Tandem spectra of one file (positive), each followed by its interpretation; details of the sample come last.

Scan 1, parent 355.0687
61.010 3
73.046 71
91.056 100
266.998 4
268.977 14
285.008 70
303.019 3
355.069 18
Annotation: Likely siloxane background ion. (p = 0.95). It comes off at 3.9 min.

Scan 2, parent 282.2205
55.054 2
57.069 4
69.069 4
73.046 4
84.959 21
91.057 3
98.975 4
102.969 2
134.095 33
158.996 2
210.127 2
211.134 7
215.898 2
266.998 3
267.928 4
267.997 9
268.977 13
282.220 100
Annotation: Composition C20H28N+; not identified further. It comes off at 3.9 min.

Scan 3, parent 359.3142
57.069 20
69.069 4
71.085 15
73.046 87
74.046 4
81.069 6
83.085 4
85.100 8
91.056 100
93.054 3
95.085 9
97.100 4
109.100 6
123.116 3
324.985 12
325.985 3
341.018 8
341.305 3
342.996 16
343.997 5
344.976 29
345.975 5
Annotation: Composition C21H43O4+; not identified further. Much of the strong signal is not assigned to this ion. It comes off at 3.9 min.

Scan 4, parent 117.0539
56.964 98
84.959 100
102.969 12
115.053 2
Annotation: Best ion formula, uncertain: C5H9O3+. This spectrum alone may not be enough to confirm it. Much of the strong signal is not assigned to this ion. It comes off at 3.9 min.

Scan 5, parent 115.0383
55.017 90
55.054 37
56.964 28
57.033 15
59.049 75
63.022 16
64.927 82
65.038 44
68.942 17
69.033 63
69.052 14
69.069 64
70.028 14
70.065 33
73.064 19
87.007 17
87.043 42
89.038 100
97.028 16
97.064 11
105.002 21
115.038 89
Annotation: Mass differences fit CO to 87.043, C2H4 to 87.007, CH2O2 to 69.033, C2H4O2 to 55.017. By mass alone: 97.028 C5H5O2+, 87.043 C4H7O2+, 87.007 C3H3O3+, 70.028 C3H4NO+, 69.033 C4H5O+, 65.038 C5H5+, 63.022 C5H3+, 59.049 C3H7O+, 57.033 C3H5O+, 55.054 C4H7+, 55.017 C3H3O+. Formula: undetermined. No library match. It comes off at 3.9 min.

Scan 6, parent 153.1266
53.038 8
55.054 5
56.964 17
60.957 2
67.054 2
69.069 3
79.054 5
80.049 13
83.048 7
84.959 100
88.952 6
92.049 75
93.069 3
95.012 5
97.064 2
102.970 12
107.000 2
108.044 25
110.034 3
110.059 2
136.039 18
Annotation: Best ion formula, uncertain: C10H17O+. A better scan would help confirm this. Much of the strong signal is not assigned to this ion. It comes off at 3.9 min.

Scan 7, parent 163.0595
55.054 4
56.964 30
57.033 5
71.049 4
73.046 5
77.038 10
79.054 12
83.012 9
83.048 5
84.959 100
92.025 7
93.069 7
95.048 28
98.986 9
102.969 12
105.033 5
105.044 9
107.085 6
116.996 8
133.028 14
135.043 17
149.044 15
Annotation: Best ion formula, uncertain: C6H11O5+. Much of the strong signal is not assigned to this ion. It comes off at 3.9 min.

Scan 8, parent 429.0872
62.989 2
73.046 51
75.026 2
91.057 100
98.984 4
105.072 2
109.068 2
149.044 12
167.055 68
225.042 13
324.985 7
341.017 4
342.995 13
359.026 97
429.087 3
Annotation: Likely siloxane background ion. (p = 0.95). It comes off at 3.9 min.

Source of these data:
Sample origin: Homo sapiens
MS platform: Orbitrap Fusion Lumos
Preparation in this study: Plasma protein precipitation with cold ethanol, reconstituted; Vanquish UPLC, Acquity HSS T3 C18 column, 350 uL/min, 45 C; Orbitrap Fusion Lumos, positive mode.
Run details: group: suite 2 material B; method: C18 HSS T3, positive mode; extract: cold ethanol protein precipitation; material: plasma (NIST RM 8231 suite)
Study: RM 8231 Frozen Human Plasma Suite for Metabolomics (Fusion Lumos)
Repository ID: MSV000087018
